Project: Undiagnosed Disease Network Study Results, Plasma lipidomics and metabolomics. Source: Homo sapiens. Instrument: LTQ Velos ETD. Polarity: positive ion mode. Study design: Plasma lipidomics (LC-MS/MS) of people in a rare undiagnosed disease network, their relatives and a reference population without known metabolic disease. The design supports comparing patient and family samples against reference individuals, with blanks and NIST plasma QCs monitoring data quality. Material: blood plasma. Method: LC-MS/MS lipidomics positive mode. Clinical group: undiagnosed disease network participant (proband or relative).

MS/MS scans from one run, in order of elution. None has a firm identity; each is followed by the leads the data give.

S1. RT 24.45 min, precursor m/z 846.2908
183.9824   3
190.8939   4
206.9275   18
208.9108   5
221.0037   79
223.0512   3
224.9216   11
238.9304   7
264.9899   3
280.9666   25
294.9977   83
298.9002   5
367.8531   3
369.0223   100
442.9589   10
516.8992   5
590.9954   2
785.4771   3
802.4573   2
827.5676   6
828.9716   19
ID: Likely siloxane background ion. This scan alone may not settle the call. Confidence 0.93.

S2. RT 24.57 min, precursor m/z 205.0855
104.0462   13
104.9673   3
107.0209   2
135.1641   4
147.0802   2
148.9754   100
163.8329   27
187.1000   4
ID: Tentative composition C12H13O3+. This scan alone may not settle the call. Much of the strong signal is not assigned to this ion.

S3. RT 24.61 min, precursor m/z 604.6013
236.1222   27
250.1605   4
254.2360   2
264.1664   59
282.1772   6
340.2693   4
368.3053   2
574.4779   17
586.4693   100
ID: The ion is C40H78NO2+. This scan alone may not settle the call. Much of the strong signal is not assigned to this ion.
